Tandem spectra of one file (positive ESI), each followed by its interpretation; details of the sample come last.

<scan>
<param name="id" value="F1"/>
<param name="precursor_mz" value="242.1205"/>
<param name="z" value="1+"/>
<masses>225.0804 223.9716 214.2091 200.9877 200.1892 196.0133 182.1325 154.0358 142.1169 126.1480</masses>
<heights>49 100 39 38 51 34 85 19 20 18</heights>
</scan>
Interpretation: Tentative composition C12H20NO2S+. A better scan would help confirm this. Much of the strong signal is not assigned to this ion. Elutes at 3 s.

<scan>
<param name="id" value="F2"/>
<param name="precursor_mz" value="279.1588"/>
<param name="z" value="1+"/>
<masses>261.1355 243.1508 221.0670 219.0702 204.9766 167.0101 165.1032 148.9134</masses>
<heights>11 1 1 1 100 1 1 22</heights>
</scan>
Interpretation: Tentative composition C16H23O4+. A better scan would help confirm this. Much of the strong signal is not assigned to this ion. Elutes at 120 s.

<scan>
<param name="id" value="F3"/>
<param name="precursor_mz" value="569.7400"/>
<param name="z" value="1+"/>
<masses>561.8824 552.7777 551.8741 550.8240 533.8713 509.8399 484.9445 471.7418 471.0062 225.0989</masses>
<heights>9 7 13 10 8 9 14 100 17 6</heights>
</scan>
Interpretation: Reads as inorganic or metal-containing ion. A better scan would help confirm this. Estimated probability 0.78. Elutes at 33 s.

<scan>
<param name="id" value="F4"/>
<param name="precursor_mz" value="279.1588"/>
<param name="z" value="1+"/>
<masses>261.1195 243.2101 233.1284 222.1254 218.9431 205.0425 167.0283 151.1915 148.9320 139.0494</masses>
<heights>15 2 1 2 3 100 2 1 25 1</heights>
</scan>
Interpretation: Tentative composition C16H23O4+. A better scan would help confirm this. Much of the strong signal is not assigned to this ion. Elutes at 19 s.

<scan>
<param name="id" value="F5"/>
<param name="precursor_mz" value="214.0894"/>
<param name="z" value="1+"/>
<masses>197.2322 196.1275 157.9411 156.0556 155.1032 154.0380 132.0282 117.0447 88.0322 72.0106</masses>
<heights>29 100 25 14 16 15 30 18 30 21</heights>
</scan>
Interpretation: Unknown. Elutes at 53 s.

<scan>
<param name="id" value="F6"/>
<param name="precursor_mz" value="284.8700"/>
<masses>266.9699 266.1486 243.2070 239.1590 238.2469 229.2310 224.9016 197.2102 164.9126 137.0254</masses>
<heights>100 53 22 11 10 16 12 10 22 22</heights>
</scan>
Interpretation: Reads as inorganic or metal-containing ion. A better scan would help confirm this. Estimated probability 0.78. Elutes at 67 s.

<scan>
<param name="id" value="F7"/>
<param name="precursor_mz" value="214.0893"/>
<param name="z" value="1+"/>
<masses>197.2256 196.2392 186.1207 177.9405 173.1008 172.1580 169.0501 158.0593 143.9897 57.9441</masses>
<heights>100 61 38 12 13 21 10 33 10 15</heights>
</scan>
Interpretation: Tentative composition C10H16NO2S+. A better scan would help confirm this. Much of the strong signal is not assigned to this ion. Elutes at 18 s.

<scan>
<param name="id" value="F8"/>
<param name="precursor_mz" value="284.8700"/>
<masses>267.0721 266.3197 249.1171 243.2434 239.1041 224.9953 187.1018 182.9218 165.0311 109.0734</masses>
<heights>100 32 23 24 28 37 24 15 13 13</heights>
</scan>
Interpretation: Reads as inorganic or metal-containing ion. A better scan would help confirm this. Estimated probability 0.78. Elutes at 44 s.

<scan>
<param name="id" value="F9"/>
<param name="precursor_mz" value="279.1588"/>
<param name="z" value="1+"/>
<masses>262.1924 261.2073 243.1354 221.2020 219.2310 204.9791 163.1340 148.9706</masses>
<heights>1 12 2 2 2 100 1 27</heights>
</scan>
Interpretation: Reads as inorganic or metal-containing ion. Estimated probability 0.80. Elutes at 63 s.

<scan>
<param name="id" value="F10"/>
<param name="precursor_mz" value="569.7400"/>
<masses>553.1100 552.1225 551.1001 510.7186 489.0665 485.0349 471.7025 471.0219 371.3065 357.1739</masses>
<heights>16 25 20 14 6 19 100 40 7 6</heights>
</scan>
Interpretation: Reads as inorganic or metal-containing ion. A better scan would help confirm this. Estimated probability 0.78. Elutes at 90 s.

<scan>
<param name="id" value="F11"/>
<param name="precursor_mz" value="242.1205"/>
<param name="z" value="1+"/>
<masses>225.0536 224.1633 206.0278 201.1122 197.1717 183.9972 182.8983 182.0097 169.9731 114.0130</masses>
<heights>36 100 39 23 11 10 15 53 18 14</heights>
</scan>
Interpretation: Tentative composition C12H20NO2S+. A better scan would help confirm this. Much of the strong signal is not assigned to this ion. Elutes at 81 s.

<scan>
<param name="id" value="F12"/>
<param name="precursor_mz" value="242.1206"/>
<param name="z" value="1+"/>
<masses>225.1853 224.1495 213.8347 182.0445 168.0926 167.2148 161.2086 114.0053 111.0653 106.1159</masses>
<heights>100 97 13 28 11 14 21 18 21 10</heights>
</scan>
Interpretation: Tentative composition C12H20NO2S+. A better scan would help confirm this. Much of the strong signal is not assigned to this ion. Elutes at 58 s.

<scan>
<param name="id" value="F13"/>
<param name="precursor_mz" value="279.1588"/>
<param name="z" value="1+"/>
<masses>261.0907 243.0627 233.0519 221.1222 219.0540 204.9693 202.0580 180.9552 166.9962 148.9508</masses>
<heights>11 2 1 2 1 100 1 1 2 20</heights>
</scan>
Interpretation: Composition C16H23O4+; not identified further. A better scan would help confirm this. Much of the strong signal is not assigned to this ion. Elutes at 86 s.

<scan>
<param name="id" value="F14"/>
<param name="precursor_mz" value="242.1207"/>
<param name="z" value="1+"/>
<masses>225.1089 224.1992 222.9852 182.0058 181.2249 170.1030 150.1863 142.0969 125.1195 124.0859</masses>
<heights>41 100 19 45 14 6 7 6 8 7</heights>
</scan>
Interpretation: Tentative composition C12H20NO2S+. A better scan would help confirm this. Much of the strong signal is not assigned to this ion. Elutes at 25 s.

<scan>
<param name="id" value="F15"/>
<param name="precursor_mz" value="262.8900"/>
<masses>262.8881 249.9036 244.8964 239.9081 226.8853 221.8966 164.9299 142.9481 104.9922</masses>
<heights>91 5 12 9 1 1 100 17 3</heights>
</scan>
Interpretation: Reads as inorganic or metal-containing ion. Estimated probability 0.80. Elutes at 100 s.

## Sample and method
Source: Homo sapiens
Acquired on: LTQ Velos ETD
Study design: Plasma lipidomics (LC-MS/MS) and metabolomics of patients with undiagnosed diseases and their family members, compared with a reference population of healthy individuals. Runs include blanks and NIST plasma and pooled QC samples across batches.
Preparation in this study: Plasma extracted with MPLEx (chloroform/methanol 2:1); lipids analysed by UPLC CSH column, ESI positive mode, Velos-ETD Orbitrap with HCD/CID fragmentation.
Method: LC-MS/MS lipidomics, positive mode
Clinical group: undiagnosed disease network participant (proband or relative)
Material: blood plasma
Dataset: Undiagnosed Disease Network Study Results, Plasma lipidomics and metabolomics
